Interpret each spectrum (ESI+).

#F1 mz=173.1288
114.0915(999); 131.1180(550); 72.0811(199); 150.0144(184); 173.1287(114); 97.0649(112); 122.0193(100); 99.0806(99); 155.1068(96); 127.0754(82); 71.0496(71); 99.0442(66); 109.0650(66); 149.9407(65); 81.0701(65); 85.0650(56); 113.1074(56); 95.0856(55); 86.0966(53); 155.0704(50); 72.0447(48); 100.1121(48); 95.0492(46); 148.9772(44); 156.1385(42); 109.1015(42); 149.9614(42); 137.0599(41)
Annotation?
Composition C8H17N2O2+; not identified further. Likely class: Carboxylic acids and derivatives. A better scan would help confirm this. Confidence 0.96. RT 0.6 min.
Annotated peaks: 173.1287: C8H17N2O2+ precursor; 131.1180: C6H15N2O+ (C2H2O lost); 127.0754: C7H11O2+ (CH6N2 lost); 114.0915: C6H12NO+ (C2H5NO lost); 113.1074: C6H13N2+ (C2H4O2 lost); 109.0650: C7H9O+ (CH8N2O lost); 100.1121: C6H14N+ (C2H3NO2 lost); 99.0806: C6H11O+ (C2H6N2O lost); 99.0442: C5H7O2+ (C3H10N2 lost); 97.0649: C6H9O+ (C2H8N2O lost); 95.0856: C7H11+ (CH6N2O2 lost); 95.0492: C6H7O+ (C2H10N2O lost); 86.0966: C5H12N+ (C3H5NO2 lost); 85.0650: C5H9O+ (C3H8N2O lost); 81.0701: C6H9+ (C2H8N2O2 lost); 72.0811: C4H10N+; 72.0447: C3H6NO+; 71.0496: C4H7O+

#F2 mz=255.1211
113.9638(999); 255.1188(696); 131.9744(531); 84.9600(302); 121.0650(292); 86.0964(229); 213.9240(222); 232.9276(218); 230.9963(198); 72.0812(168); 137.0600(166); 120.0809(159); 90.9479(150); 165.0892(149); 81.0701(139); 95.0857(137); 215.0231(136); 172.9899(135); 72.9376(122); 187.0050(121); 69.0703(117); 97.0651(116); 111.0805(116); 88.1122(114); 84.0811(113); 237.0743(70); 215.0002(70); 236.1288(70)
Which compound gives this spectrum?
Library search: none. No confident formula. Low-mass fragments fit 121.0650 C8H9O+, 120.0809 C8H10N+, 97.0651 C6H9O+, 95.0857 C7H11+, 88.1122 C5H14N+, 86.0964 C5H12N+, 84.0811 C5H10N+, 81.0701 C6H9+, 72.0812 C4H10N+, 69.0703 C5H9+. Possible markers: 120.0809 (phenylalanine immonium), 86.0964 (leucine or isoleucine immonium). RT 0.6 min.

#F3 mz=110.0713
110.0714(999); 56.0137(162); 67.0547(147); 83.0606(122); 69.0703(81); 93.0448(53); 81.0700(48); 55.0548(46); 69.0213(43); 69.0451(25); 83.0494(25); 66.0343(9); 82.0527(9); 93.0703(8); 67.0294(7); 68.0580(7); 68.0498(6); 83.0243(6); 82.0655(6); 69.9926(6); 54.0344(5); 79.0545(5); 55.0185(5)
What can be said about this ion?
Likely formula C5H7N3 ([M+H]+, ion C5H8N3+). RT 0.5 min.

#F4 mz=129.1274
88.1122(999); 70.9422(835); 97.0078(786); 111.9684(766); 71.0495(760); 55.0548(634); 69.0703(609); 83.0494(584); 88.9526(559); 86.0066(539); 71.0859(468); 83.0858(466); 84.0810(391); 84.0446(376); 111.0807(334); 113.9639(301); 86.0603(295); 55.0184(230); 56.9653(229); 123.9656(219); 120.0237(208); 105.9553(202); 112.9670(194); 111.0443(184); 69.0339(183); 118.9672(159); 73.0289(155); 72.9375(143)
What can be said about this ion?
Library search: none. No confident formula. Precursor loses C2H6O to 83.0858. Low-mass fragments fit 88.1122 C5H14N+, 84.0810 C5H10N+, 83.0858 C6H11+, 71.0859 C5H11+, 71.0495 C4H7O+, 69.0703 C5H9+, 55.0548 C4H7+. Possible markers: 84.0810 (lysine or pipecolate immonium). RT 0.5 min.

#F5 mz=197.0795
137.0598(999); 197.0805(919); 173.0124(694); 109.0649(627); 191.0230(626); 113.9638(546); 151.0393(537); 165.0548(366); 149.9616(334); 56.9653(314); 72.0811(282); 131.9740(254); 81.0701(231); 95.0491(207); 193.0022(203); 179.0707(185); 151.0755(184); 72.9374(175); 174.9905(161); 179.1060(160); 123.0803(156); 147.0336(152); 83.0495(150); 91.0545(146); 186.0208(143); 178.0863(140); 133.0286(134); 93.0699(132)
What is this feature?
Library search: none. No confident formula. Low-mass fragments fit 109.0649 C7H9O+, 93.0699 C7H9+, 91.0545 C7H7+, 83.0495 C5H7O+, 81.0701 C6H9+. RT 0.5 min.

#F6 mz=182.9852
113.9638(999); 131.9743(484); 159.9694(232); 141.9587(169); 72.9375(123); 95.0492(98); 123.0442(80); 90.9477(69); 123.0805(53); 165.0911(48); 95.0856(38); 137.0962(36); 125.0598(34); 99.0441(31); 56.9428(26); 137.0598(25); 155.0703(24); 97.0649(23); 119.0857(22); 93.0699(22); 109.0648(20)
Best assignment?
Probably not a sample metabolite as such: iron adduct ion, FeC5H7N2O2+. A better scan would help confirm this. Confidence 0.92. RT 0.6 min.

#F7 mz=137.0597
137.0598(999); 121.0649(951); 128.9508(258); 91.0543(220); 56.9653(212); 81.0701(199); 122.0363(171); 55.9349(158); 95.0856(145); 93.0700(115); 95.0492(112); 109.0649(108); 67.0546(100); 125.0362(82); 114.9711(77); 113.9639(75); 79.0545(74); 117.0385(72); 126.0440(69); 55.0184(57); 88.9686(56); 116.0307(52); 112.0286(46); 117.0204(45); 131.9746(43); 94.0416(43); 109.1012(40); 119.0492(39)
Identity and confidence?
Composition C8H9O2+; not identified further. RT 0.6 min.

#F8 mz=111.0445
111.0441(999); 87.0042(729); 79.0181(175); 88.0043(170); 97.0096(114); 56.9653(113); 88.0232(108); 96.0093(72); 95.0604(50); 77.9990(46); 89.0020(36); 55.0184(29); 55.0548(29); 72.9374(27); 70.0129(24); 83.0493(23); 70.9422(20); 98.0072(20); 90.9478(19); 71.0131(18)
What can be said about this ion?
Composition C6H7O2+; not identified further. A better scan would help confirm this. Much of the strong signal is not assigned to this ion. RT 0.6 min.

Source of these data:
Source: Homo sapiens
Acquired on: Q Exactive
Preparation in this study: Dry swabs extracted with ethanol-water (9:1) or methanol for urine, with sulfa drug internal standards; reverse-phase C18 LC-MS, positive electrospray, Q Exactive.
Sample: extract: ethanol-water (9:1); material: vagina; clinical group: healthy; method: C18 positive ESI, Q Exactive
Data set: Amerindians UrbanizationGradient
